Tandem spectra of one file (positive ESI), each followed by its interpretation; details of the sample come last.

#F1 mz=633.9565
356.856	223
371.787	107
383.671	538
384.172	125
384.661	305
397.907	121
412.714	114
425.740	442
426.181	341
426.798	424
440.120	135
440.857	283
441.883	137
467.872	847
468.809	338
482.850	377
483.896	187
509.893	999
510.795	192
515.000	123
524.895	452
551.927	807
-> Likely inorganic or metal-containing ion. Eluted at 31.7 min.

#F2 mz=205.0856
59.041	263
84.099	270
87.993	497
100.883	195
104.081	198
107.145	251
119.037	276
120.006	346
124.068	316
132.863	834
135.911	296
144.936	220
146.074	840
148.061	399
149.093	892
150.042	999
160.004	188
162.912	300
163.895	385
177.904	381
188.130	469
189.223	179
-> Formula: undetermined. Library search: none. Eluted at 31.7 min.

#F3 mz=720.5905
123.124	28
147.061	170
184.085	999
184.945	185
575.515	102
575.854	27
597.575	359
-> Tentative composition C40H83NO7P+. Eluted at 31.7 min.
Fragment ions: 575.515 = C34H72O4P+

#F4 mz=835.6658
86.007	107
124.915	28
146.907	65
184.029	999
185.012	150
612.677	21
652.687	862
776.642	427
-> Ion C47H93N2NaO6P+, likely [M+Na]+ of C47H93N2O6P; structure open. Likely class: Sphingolipids. A better scan would help confirm this. Eluted at 31.7 min.

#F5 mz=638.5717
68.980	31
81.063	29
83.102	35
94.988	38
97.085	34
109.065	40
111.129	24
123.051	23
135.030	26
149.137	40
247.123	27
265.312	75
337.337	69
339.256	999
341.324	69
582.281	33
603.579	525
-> Tentative composition C39H76NO5+. Eluted at 31.7 min.

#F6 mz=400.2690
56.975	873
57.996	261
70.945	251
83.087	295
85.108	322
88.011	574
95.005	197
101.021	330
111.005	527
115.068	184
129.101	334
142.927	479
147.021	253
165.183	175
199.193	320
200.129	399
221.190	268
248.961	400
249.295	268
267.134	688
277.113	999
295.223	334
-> Tentative composition C21H38NO6+. Some main peaks are unassigned, so the spectrum may be mixed. Eluted at 31.7 min.

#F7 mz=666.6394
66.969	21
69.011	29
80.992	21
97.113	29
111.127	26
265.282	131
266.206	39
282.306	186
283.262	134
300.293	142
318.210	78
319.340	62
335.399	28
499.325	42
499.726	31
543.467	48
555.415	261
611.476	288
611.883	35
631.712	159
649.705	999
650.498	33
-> Tentative composition C42H84NO4+. Some main peaks are unassigned, so the spectrum may be mixed. Eluted at 31.7 min.

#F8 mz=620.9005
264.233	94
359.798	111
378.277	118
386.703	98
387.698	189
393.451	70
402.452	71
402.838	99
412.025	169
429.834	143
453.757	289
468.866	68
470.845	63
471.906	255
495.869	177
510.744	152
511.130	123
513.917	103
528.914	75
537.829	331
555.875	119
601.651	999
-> Likely inorganic or metal-containing ion. Eluted at 31.7 min.

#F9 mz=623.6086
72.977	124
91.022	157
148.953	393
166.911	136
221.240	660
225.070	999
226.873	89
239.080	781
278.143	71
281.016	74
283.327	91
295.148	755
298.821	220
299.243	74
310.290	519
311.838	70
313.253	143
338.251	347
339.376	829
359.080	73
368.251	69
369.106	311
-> Tentative composition C39H79N2O3+. Eluted at 31.7 min.

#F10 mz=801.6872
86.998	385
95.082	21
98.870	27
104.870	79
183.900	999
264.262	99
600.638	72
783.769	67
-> Tentative composition C46H94N2O6P+. This ion alone may not settle the call. Some main peaks are unassigned, so the spectrum may be mixed. Eluted at 31.7 min.

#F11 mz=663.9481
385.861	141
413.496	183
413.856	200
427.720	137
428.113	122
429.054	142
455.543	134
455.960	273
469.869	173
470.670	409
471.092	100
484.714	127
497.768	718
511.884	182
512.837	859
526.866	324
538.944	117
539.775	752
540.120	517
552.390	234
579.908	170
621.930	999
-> Likely inorganic or metal-containing ion. Eluted at 31.7 min.

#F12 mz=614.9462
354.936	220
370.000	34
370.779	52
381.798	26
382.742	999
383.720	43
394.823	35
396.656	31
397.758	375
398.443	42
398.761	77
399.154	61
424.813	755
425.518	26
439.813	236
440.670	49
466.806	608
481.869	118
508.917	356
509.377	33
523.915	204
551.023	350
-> Likely inorganic or metal-containing ion. Eluted at 31.7 min.

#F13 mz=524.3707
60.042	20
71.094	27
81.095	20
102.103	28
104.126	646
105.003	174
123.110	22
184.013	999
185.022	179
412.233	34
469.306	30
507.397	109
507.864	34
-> Tentative composition C26H55NO7P+. Eluted at 31.7 min.

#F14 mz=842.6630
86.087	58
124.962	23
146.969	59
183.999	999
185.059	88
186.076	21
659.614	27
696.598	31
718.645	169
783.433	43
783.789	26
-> Likely the lipid PC 40:2 (C48H92NO8P, [M+H]+). Eluted at 31.7 min.
Fragment ions: 183.999 = C3H7NO6P+ | 185.059 = C12H9O2+ | 718.645 = C42H89NO5P+

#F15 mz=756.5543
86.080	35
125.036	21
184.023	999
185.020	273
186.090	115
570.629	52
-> Ion C42H79NO8P+, likely [M+H]+ of C42H78NO8P; structure open. Eluted at 31.7 min.
Fragment ions: 184.023 = C7H6NO5+ | 185.020 = C4H10O6P+ | 186.090 = C12H12NO+

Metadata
Sample origin: Homo sapiens
MS platform: Orbitrap Eclipse
Material: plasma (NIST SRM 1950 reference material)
Method: MS/MS in quadrupole linear ion trap
Project: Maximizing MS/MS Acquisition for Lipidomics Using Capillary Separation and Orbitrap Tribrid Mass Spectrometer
